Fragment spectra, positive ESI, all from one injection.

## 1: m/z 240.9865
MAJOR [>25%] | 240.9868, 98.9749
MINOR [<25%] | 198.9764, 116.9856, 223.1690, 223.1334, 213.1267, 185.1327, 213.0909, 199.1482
Likely inorganic or metal-containing ion. Confidence 0.80. Eluted at 3.4 min.

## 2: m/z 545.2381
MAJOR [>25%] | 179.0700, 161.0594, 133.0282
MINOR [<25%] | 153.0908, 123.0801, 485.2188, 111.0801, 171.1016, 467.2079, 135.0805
Small ions: 171.1016 C9H15O3+, 123.0801 C8H11O+, 111.0801 C7H11O+. Ranked ion formulas (unconfirmed): C33H34N2NaO4+ (94% of fragment height). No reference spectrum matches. Eluted at 3.5 min.

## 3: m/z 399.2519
MAJOR [>25%] | 381.2417 [C25H33O3+ (loss of H2O)], 399.2525 [precursor], 256.9643, 343.1901 [C21H27O4+ (loss of C4H8)]
MINOR [<25%] | 329.2107 [C21H29O3+ (loss of C4H6O)], 325.1793 [C21H25O3+ (loss of C4H10O)], 363.2314 [C25H31O2+ (loss of 2 H2O)], 339.1949 [C22H27O3+ (loss of C3H8O)], 273.1481 [C17H21O3+ (loss of C8H14O)], 311.2000 [C21H27O2+ (loss of C4H8O2)]
Ion C25H35O4+, likely [M+H]+ of C25H34O4; structure open. Confidence 0.75. Eluted at 3.5 min.
Chance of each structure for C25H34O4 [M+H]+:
C=C(C)C1CC23C(=O)C(C(=O)C(C)C)=C(O)C(CC=C(C)C)(CC2C1(C)C)C3=O, p=0.14
CC(C)=CCC1(CC=C(C)C)C(=O)C(C(=O)C(C)C)=C(O)C2=C1OC(C)(C)C=C2, p=0.05
not listed, p=0.81

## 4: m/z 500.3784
MAJOR [>25%] | 117.0907 [C6H13O2+], 175.1325 [C9H19O3+]
MINOR [<25%] | 453.2368, 233.1747 [C12H25O4+], 483.1056, 115.0750 [C6H11O2+], 482.2913, 464.2818, 157.1223 [C9H17O2+], 99.0799
Likely PPG (8), CC(O)COC(C)COC(C)COC(C)COC(C)COC(C)COC(C)COC(C)CO (C24H50O9, [M+NH4]+). Class: Organooxygen compounds. Confidence 0.87. Eluted at 3.5 min.
Chance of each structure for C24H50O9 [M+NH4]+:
PPG (8), CC(O)COC(C)COC(C)COC(C)COC(C)COC(C)COC(C)COC(C)CO, p=0.87
not listed, p=0.13

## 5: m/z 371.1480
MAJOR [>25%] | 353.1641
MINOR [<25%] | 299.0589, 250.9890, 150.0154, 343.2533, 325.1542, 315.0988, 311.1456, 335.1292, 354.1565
The ion is C21H23O6+. This scan alone may not settle the call. Some main peaks are unassigned, so the spectrum may be mixed. Eluted at 3.5 min.

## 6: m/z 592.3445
MAJOR [>25%] | 394.2078 [C18H28N5O5+ (loss of C10H18N2O2)], 295.1396 [C13H19N4O4+], 168.0766 [C7H10N3O2+], 493.2766 [C23H37N6O6+ (loss of C5H9NO)], 267.1450 [C12H19N4O3+], 376.1974 [C18H26N5O4+], 199.1439 [C10H19N2O2+], 422.2031 [C19H28N5O6+ (loss of C9H18N2O)], 465.2813
MINOR [<25%] | 592.3459 [precursor]
Ion formula probably C28H46N7O7+. Confidence 0.68. Eluted at 3.5 min.
Chance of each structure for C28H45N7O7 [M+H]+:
CC(C)C1NC(=O)C(Cc2cnc[nH]2)NC(=O)COC(=O)C(C(C)C)NC(=O)C(C(C)C)NC(=O)C(C(C)C)NC1=O (in silico), p=0.10
not listed, p=0.90

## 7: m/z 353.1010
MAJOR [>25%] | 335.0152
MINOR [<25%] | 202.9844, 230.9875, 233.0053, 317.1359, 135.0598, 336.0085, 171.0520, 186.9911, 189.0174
The ion is C20H17O6+. This scan alone may not settle the call. Some main peaks are unassigned, so the spectrum may be mixed. Eluted at 3.6 min.

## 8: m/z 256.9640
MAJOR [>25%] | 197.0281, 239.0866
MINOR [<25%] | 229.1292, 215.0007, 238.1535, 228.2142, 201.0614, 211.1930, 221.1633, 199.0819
Likely inorganic or metal-containing ion. This scan alone may not settle the call. Confidence 0.78. Eluted at 3.6 min.

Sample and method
Source given for the study: soil microbial community
Mass spectrometer: LTQ Orbitrap Velos Pro
Study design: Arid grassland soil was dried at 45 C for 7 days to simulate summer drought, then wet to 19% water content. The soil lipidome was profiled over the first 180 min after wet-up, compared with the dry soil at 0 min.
Sample metadata: time: 10 min after wet-up; treatment: rewetting with water to 19% gravimetric water; material: arid grassland soil; method: LC-MS/MS positive mode, reversed-phase lipidomics
Dataset: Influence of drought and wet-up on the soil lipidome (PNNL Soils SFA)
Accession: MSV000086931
